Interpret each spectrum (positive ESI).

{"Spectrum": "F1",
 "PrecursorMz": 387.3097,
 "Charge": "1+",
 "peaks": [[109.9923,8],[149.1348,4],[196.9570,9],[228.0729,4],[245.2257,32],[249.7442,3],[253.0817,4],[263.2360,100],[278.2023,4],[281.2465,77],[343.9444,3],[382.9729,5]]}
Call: Ranked ion formulas (unconfirmed): C23H39N4O+, score 0.32. Eluted at 183 s.

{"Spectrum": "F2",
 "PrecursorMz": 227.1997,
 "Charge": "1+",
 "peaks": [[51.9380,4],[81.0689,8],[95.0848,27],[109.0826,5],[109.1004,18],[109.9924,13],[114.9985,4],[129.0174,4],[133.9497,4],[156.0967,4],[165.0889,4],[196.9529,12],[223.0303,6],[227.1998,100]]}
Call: Ion formula probably C14H27O2+. Eluted at 188 s.

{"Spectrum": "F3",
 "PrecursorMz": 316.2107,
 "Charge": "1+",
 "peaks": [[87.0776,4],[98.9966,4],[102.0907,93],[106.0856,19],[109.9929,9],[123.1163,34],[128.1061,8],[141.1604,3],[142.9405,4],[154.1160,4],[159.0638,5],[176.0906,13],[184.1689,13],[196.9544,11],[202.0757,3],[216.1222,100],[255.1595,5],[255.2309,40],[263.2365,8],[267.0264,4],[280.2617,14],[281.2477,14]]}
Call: [M+H]+ of C16H29NO5; best candidate, uncertain: COC(=O)CCC(=O)OCCN1C(C)(C)CC(O)CC1(C)C. Confidence 0.57. Eluted at 199 s.
Peak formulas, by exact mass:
- 102.0907 C5H12NO+
- 106.0856 C4H12NO2+
- 123.1163 C9H15+
- 128.1061 C7H14NO+
- 159.0638 C7H11O4+
- 176.0906 C7H14NO4+
- 184.1689 C11H22NO+
- 216.1222 C10H18NO4+
- 255.1595 C14H23O4+ (C2H7NO lost)
Ranked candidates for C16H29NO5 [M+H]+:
- COC(=O)CCC(=O)OCCN1C(C)(C)CC(O)CC1(C)C (0.57)
- C=C(CC(=O)OC)OOCCN1C(C)(C)CC(O)CC1(C)C (0.07)
- COC(=O)CCC(=O)OCCN1C(C)(C)CCC(O)C1(C)C (0.05)
- other (0.31)

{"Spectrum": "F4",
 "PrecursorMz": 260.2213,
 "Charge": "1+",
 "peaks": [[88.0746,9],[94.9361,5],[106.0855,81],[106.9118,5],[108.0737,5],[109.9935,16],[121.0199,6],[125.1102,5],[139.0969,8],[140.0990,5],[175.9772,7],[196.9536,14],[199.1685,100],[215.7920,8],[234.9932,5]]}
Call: Ranked ion formulas (unconfirmed): C14H30NO3+, score 0.47. Low-mass fragments fit 106.0855 C4H12NO2+, 88.0746 C4H10NO+. Eluted at 203 s.

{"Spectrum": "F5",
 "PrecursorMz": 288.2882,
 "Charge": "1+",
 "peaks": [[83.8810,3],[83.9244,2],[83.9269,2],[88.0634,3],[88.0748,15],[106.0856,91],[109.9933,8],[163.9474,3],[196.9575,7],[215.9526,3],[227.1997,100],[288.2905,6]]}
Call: Ion formula C17H38NO2+; adduct and structure open. Confidence 0.98. Eluted at 206 s.

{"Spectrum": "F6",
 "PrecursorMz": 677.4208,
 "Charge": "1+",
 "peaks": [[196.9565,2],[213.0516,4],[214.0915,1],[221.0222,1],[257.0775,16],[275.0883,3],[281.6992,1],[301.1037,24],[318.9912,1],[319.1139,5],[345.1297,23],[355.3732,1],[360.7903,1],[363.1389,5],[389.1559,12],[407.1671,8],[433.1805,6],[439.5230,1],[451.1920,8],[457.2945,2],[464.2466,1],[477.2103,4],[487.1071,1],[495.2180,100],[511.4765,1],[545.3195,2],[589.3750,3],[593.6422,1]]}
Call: Ranked ion formulas (unconfirmed): C36H62NaO10+, score 0.12; C31H66O13P+, score 0.08. Eluted at 215 s.

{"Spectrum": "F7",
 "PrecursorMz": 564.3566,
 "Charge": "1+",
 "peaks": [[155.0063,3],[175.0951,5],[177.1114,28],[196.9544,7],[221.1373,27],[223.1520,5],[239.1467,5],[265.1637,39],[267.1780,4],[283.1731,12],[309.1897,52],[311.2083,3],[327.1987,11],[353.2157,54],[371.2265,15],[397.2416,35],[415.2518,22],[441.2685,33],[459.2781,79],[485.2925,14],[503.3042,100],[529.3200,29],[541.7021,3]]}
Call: [M+NH4]+ of C24H50O13; best candidate, uncertain: dodecaethylene glycol, OCCOCCOCCOCCOCCOCCOCCOCCOCCOCCOCCOCCO. Class: Organooxygen compounds. Confidence 0.67. Eluted at 223 s.
Peak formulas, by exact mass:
- 175.0951 C8H15O4+
- 177.1114 C8H17O4+
- 221.1373 C10H21O5+
- 223.1520 C10H23O5+
- 239.1467 C10H23O6+
- 265.1637 C12H25O6+
- 267.1780 C12H27O6+
- 283.1731 C12H27O7+
- 309.1897 C14H29O7+
- 327.1987 C14H31O8+
- 371.2265 C16H35O9+
- 415.2518 C18H39O10+
- 459.2781 C20H43O11+
- 485.2925 C22H45O11+ (C2H9NO2 lost)
- 503.3042 C22H47O12+ (C2H7NO lost)
- 529.3200 C24H49O12+ (H2O + NH3 lost)
Ranked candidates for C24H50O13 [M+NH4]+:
- dodecaethylene glycol, OCCOCCOCCOCCOCCOCCOCCOCCOCCOCCOCCOCCO (0.67)
- other (0.33)

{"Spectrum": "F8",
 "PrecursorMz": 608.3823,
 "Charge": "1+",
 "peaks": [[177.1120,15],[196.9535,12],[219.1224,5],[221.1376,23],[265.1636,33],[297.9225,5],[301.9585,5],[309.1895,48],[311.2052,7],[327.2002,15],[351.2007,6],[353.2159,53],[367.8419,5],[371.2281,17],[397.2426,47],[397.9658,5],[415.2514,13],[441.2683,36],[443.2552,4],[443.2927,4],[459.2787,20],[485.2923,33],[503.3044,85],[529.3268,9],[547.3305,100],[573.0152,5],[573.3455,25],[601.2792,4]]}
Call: [M+NH4]+ of C26H54O14; best candidate, uncertain: HO-PEG13-OH, OCCOCCOCCOCCOCCOCCOCCOCCOCCOCCOCCOCCOCCO. Confidence 0.66. Eluted at 224 s.
Peak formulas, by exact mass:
- 177.1120 C8H17O4+
- 219.1224 C10H19O5+
- 221.1376 C10H21O5+
- 265.1636 C12H25O6+
- 309.1895 C14H29O7+
- 311.2052 C14H31O7+
- 327.2002 C14H31O8+
- 371.2281 C16H35O9+
- 415.2514 C18H39O10+
- 459.2787 C20H43O11+
- 503.3044 C22H47O12+
- 547.3305 C24H51O13+ (C2H7NO lost)
- 573.3455 C26H53O13+ (H2O + NH3 lost)
Ranked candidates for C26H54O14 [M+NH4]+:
- HO-PEG13-OH, OCCOCCOCCOCCOCCOCCOCCOCCOCCOCCOCCOCCOCCO (0.66)
- other (0.34)

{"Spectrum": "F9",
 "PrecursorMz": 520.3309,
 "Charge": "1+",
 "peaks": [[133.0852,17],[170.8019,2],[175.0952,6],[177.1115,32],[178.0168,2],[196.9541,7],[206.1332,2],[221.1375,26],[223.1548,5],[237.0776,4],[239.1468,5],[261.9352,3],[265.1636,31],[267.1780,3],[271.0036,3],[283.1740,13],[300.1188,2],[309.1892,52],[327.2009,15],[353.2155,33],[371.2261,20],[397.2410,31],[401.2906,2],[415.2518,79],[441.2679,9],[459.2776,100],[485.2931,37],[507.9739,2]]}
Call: [M+NH4]+ of C22H46O12; best candidate, uncertain: undecaethylene glycol, OCCOCCOCCOCCOCCOCCOCCOCCOCCOCCOCCO. Class: Organooxygen compounds. Confidence 0.65. Eluted at 225 s.
Peak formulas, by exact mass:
- 133.0852 C6H13O3+
- 175.0952 C8H15O4+
- 177.1115 C8H17O4+
- 221.1375 C10H21O5+
- 239.1468 C10H23O6+
- 265.1636 C12H25O6+
- 283.1740 C12H27O7+
- 327.2009 C14H31O8+
- 371.2261 C16H35O9+
- 415.2518 C18H39O10+
- 441.2679 C20H41O10+ (C2H9NO2 lost)
- 459.2776 C20H43O11+ (C2H7NO lost)
- 485.2931 C22H45O11+ (H2O + NH3 lost)
Ranked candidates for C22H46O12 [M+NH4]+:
- undecaethylene glycol, OCCOCCOCCOCCOCCOCCOCCOCCOCCOCCOCCO (0.65)
- other (0.35)

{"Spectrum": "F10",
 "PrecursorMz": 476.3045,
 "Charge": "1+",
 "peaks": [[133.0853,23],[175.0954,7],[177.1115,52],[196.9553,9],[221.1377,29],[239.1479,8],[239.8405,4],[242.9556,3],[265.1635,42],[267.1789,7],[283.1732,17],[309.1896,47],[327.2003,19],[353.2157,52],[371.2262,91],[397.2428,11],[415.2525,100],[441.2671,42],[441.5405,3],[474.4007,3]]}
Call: [M+NH4]+ of C20H42O11; best candidate, uncertain: decaethylene glycol, OCCOCCOCCOCCOCCOCCOCCOCCOCCOCCO. Class: Organooxygen compounds. Confidence 0.53. Eluted at 227 s.
Peak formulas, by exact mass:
- 133.0853 C6H13O3+
- 175.0954 C8H15O4+
- 177.1115 C8H17O4+
- 221.1377 C10H21O5+
- 239.1479 C10H23O6+
- 267.1789 C12H27O6+
- 283.1732 C12H27O7+
- 327.2003 C14H31O8+
- 371.2262 C16H35O9+
- 397.2428 C18H37O9+ (C2H9NO2 lost)
- 415.2525 C18H39O10+ (C2H7NO lost)
- 441.2671 C20H41O10+ (H2O + NH3 lost)
Ranked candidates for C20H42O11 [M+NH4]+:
- decaethylene glycol, OCCOCCOCCOCCOCCOCCOCCOCCOCCOCCO (0.53)
- CC(O)OCCOCCOCCOCCOCCOCCOCCOCCOCCO (in silico) (0.05)
- other (0.42)

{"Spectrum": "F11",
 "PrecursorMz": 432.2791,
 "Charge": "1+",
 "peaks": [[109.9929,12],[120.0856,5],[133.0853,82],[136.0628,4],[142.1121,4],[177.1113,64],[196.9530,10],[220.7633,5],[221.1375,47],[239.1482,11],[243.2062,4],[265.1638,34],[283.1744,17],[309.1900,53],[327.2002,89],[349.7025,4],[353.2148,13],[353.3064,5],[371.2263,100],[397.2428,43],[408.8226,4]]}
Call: [M+NH4]+ of C18H38O10; best candidate, uncertain: Nonaethylene glycol, OCCOCCOCCOCCOCCOCCOCCOCCOCCO. Class: Organooxygen compounds. Confidence 0.61. Eluted at 231 s.
Peak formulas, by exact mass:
- 133.0853 C6H13O3+
- 177.1113 C8H17O4+
- 221.1375 C10H21O5+
- 239.1482 C10H23O6+
- 283.1744 C12H27O7+
- 327.2002 C14H31O8+
- 353.2148 C16H33O8+ (C2H9NO2 lost)
- 371.2263 C16H35O9+ (C2H7NO lost)
- 397.2428 C18H37O9+ (H2O + NH3 lost)
Ranked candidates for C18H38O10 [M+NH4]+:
- Nonaethylene glycol, OCCOCCOCCOCCOCCOCCOCCOCCOCCO (0.61)
- CC(O)OCCOCCOCCOCCOCCOCCOCCOCCO (in silico) (0.04)
- other (0.35)

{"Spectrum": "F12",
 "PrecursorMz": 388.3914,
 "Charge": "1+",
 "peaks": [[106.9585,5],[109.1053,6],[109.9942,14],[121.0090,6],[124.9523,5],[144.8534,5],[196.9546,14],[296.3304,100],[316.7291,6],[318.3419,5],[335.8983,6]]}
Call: [M]+ of C27H50N; a weak lead is N-Benzyldimethylstearyl ammonium, CCCCCCCCCCCCCCCCCC[N+](C)(C)Cc1ccccc1 or something close to it. Class: Benzene and substituted derivatives. Confidence 0.64. Eluted at 282 s.
Peak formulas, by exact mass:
- 296.3304 C20H42N+ (C7H8 lost)
Ranked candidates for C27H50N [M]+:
- N-Benzyldimethylstearyl ammonium, CCCCCCCCCCCCCCCCCC[N+](C)(C)Cc1ccccc1 (0.64)
- other (0.36)

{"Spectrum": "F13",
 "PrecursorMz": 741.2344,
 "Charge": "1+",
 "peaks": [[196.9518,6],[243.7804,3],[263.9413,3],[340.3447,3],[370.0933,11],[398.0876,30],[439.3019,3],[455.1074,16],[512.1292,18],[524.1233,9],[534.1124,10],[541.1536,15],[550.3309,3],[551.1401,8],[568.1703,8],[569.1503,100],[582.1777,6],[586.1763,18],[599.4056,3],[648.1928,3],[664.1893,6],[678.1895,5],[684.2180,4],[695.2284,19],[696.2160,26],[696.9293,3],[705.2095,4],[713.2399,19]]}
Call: Losses from the precursor: CO to 713.2399, CH3NO to 696.2160, CH2O2 to 695.2284. Eluted at 289 s.

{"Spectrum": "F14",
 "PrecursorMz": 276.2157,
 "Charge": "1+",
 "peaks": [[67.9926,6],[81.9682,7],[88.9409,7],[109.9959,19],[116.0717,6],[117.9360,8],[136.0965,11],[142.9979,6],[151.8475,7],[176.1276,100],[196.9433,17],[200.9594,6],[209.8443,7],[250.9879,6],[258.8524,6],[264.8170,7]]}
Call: Low-mass fragments fit 136.0965 C5H14NO3+. Eluted at 392 s.

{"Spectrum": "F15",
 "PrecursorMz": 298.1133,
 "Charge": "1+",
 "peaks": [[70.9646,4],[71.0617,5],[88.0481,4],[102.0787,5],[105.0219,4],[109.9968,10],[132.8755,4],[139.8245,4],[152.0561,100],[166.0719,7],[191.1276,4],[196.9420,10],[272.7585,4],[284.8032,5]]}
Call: Ion formula probably C11H16N5O5+. Confidence 0.68. Eluted at 437 s.
Peak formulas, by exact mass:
- 152.0561 C5H6N5O+
- 166.0719 C6H8N5O+
- 191.1276 C10H15N4+

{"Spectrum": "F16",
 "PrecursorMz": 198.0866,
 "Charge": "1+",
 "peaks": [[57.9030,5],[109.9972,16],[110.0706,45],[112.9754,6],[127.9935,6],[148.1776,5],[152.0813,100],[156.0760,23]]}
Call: [M+H]+ of C8H11N3O3, probably N-Acetylhistidine, CC(=O)NC(Cc1cnc[nH]1)C(=O)O. Class: Carboxylic acids and derivatives. Confidence 0.90. Eluted at 459 s.
Peak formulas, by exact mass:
- 109.9972 C3N3O2+ (C5H12O lost)
- 110.0706 C5H8N3+ histidine immonium
- 152.0813 C7H10N3O+ (CH2O2 lost)
- 156.0760 C6H10N3O2+ (C2H2O lost)
Ranked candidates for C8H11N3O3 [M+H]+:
- N-Acetylhistidine, CC(=O)NC(Cc1cnc[nH]1)C(=O)O (0.90)
- other (0.10)

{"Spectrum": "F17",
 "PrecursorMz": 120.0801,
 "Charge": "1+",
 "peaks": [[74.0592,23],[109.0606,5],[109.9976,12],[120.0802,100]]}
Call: Ion formula probably C8H10N+. Eluted at 460 s.

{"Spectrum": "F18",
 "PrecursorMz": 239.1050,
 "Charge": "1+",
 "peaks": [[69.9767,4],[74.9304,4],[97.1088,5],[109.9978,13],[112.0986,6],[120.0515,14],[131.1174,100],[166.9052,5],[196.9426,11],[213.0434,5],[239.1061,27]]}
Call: [M+H]+ of C8H18N2O4S; best candidate, uncertain: 4-(2-Hydroxyethyl)-1-piperazineethanesulfonic acid, O=S(=O)(O)CCN1CCN(CCO)CC1. Class: Diazinanes. Confidence 0.64. Eluted at 470 s.
Peak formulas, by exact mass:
- 131.1174 C6H15N2O+
- 239.1061 precursor
Ranked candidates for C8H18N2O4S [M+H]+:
- 4-(2-Hydroxyethyl)-1-piperazineethanesulfonic acid, O=S(=O)(O)CCN1CCN(CCO)CC1 (0.64)
- other (0.36)

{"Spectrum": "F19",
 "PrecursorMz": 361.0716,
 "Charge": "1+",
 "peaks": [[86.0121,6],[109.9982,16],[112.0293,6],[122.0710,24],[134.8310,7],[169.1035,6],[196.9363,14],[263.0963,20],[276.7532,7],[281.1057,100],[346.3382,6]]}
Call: Losses from the precursor: HPO3 to 281.1057, H3PO4 to 263.0963. Eluted at 500 s.

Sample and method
Organism: Schizosaccharomyces pombe
Mass spectrometer: LTQ Orbitrap Classic (Thermo Scientific)
Material: cell extract
Project: MetaboLights MTBLS316 - GNPS Specific biomarkers for stochastic division patterns and starvation-induced quiescence under limited glucose levels in fission yeast
Tags: Schizosaccharomyces pombe
